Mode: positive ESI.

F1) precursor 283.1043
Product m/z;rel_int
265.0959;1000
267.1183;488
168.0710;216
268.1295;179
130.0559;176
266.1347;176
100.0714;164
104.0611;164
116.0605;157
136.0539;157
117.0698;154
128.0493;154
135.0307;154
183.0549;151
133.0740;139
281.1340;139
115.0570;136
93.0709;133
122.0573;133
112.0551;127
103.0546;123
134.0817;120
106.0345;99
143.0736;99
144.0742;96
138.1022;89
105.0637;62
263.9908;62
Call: Likely formula C14H16N2O3 ([M+Na]+, ion C14H16N2NaO3+). Another ion of the same compound would help confirm this. It comes off at 410 s.
Peak formulas, by exact mass: 265.0959 C14H14N2NaO2+ (H2O lost) | 183.0549 C11H7N2O+ | 134.0817 C5H12NO3+ | 128.0493 C9H6N+ | 122.0573 C5H9NNaO+ | 117.0698 C9H9+ | 103.0546 C8H7+ | 93.0709 C7H9+

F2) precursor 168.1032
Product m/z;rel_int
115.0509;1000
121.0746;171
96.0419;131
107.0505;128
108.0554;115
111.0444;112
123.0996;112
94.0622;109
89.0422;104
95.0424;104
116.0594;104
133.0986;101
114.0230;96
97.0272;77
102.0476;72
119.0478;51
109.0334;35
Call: Tentative composition C9H14NO2+. This scan alone may not settle the call. Some main peaks are unassigned, so the spectrum may be mixed. It comes off at 412 s.

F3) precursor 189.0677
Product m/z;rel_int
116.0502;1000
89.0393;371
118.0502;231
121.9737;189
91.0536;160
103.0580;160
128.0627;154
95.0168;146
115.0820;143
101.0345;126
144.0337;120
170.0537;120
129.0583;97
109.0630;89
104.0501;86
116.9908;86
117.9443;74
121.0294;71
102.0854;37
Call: Ranked ion formulas (unconfirmed): C10H9N2O2+ 0.21. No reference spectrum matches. It comes off at 413 s.

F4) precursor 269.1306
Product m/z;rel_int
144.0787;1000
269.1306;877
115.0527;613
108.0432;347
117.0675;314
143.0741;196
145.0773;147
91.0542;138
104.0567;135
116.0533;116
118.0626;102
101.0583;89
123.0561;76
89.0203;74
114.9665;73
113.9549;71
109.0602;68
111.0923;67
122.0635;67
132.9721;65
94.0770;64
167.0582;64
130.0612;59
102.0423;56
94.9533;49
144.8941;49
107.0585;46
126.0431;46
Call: Tentative composition C16H17N2O2+. Class: Indoles and derivatives. It comes off at 415 s.
Peak formulas, by exact mass: 167.0582 C11H7N2+ | 144.0787 C10H10N+ | 123.0561 C6H7N2O+ | 117.0675 C9H9+ | 115.0527 C9H7+ | 111.0923 C6H11N2+ | 108.0432 C6H6NO+ | 107.0585 C6H7N2+ | 101.0583 C5H9O2+ | 91.0542 C7H7+

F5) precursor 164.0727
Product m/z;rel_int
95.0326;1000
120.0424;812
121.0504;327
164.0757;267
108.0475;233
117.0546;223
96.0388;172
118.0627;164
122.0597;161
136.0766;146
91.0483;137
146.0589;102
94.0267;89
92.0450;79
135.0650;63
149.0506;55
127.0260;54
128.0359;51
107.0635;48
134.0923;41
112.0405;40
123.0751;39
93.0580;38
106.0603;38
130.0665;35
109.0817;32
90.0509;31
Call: Likely formula C9H9NO2 ([M+H]+, ion C9H10NO2+). It comes off at 418 s.

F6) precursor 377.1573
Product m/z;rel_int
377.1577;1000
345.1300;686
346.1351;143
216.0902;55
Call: Precursor loses CH4O to 345.1300. No formula scored well. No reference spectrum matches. It comes off at 430 s.

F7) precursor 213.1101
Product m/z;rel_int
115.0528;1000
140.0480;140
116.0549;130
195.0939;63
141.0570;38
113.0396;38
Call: Ranked ion formulas (unconfirmed): C11H17O4+ 0.18. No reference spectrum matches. It comes off at 430 s.

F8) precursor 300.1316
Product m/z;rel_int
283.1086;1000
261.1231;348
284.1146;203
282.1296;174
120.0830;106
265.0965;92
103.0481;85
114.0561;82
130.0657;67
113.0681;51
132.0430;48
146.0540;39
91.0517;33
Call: Likely formula C16H17N3O3 ([M+H]+, ion C16H18N3O3+). This scan alone may not settle the call. It comes off at 433 s.
Possible structures for C16H17N3O3 [M+H]+ (probability): O=C1C2CC3(O)c4ccccc4NC3N2C(=O)C2CCCN12: 39% | something else: 61%
Peak formulas, by exact mass: 283.1086 C16H15N2O3+ (NH3 lost) | 265.0965 C16H13N2O2+ (H2O + NH3 lost) | 261.1231 C14H17N2O3+ (C2HN lost) | 132.0430 C8H6NO+ | 130.0657 C9H8N+ | 114.0561 C5H8NO2+ | 103.0481 C3H7N2O2+

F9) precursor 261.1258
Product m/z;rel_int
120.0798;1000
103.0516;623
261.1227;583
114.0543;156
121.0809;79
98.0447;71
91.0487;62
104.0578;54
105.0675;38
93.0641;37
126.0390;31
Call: Likely formula C14H16N2O3 ([M+H]+, ion C14H17N2O3+). It comes off at 435 s.
Peak formulas, by exact mass: 261.1227 C14H17N2O3+ precursor | 120.0798 C8H10N+ | 114.0543 C5H8NO2+ | 103.0516 C3H7N2O2+ | 91.0487 C2H7N2O2+

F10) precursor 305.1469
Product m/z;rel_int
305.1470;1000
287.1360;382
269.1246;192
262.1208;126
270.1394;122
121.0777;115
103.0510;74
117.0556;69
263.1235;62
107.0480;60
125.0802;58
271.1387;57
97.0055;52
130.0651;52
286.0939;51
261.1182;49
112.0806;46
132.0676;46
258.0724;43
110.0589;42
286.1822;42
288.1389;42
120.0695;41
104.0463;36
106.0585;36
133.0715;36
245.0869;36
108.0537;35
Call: Precursor loses H2O to 287.1360, 2 H2O to 269.1246, C6H12O6 to 125.0802. No formula scored well. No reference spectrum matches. It comes off at 436 s.

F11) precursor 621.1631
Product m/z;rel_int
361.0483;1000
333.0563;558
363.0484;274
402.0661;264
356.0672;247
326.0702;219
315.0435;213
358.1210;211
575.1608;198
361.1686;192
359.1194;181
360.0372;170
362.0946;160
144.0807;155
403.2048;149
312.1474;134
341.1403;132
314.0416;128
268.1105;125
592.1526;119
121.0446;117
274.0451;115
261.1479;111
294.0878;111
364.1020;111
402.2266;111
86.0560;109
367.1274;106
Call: Ranked ion formulas (unconfirmed): C20H33N2O20+ 0.16. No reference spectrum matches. It comes off at 440 s.

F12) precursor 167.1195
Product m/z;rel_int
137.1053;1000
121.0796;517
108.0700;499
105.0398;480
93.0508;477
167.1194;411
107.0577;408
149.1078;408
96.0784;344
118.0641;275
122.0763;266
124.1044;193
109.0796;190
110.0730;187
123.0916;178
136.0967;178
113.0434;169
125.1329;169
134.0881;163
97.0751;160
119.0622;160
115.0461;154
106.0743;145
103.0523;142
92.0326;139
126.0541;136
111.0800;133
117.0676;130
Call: Tentative composition C9H15N2O+. This scan alone may not settle the call. Some main peaks are unassigned, so the spectrum may be mixed. It comes off at 442 s.

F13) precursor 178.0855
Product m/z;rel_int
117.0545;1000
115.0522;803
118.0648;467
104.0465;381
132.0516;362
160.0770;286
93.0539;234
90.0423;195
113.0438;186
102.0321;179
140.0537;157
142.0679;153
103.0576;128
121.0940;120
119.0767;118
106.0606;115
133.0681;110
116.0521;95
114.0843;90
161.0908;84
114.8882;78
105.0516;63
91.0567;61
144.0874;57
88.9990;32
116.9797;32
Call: Likely formula C10H11NO2 ([M+H]+, ion C10H12NO2+). Some main peaks are unassigned, so the spectrum may be mixed. It comes off at 454 s.

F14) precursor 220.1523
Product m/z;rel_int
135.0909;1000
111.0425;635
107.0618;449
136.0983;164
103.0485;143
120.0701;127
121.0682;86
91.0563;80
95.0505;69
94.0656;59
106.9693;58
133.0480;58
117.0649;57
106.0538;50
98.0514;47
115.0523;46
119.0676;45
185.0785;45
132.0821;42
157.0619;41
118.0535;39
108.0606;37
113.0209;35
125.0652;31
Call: No formula scored well. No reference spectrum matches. It comes off at 458 s.

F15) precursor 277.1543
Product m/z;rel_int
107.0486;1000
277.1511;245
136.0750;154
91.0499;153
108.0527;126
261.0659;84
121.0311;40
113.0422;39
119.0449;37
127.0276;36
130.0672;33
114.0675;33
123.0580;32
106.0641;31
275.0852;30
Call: Likely Cyclo(Tyr-Leu), CC(C)CC1NC(=O)C(Cc2ccc(O)cc2)NC1=O or a close isomer (C15H20N2O3, [M+H]+). It comes off at 462 s.
Possible structures for C15H20N2O3 [M+H]+ (probability): Cyclo(Tyr-Leu), CC(C)CC1NC(=O)C(Cc2ccc(O)cc2)NC1=O: 27% | CCC(C)C1NC(=O)C(Cc2ccc(O)cc2)NC1=O: 14% | something else: 59%
Peak formulas, by exact mass: 277.1511 C15H21N2O3+ precursor | 136.0750 C8H10NO+ | 107.0486 C7H7O+ | 91.0499 C2H7N2O2+

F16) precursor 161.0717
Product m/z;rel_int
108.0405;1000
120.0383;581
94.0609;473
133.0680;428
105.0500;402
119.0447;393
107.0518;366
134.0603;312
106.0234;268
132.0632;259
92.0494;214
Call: Precursor loses HCN to 134.0603. No formula scored well. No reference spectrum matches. It comes off at 463 s.

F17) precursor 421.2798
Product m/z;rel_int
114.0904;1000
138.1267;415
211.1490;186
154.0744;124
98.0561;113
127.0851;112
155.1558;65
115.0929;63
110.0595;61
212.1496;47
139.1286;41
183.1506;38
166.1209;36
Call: Tentative composition C22H37N4O4+. It comes off at 471 s.
Possible structures for C11H18N2O2 [2M+H]+ (probability): Cyclo(proline-leucine), CC(C)CC1NC(=O)C2CCCN2C1=O: 30% | something else: 70%
Peak formulas, by exact mass: 211.1490 C16H19+ | 138.1267 C9H16N+ | 127.0851 C6H11N2O+ | 114.0904 C6H12NO+ | 110.0595 C6H8NO+

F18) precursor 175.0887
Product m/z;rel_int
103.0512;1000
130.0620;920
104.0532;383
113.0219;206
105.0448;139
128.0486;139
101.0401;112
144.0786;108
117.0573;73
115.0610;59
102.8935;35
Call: Tentative composition C10H11N2O+. This scan alone may not settle the call. Some main peaks are unassigned, so the spectrum may be mixed. It comes off at 472 s.

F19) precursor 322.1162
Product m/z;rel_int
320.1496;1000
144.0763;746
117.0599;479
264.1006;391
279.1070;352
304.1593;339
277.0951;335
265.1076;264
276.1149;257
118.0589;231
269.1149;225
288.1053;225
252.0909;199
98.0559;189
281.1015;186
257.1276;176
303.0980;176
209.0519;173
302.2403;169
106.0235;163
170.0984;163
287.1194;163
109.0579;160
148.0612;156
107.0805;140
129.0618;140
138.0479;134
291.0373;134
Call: Precursor loses HNCO to 279.1070, CH3NO to 277.0951. No formula scored well. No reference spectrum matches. It comes off at 472 s.

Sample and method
Sample origin: Bacillus
Mass spectrometer: micrOTOF-Q II
Study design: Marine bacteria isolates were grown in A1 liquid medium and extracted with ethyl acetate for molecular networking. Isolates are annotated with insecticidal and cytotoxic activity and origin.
Material: bacterial culture extract
Insecticidal activity class: C
Extract: ethyl acetate
Medium: A1 liquid medium
Method: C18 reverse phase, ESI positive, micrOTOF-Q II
Setting: marine, Antarctica
Project: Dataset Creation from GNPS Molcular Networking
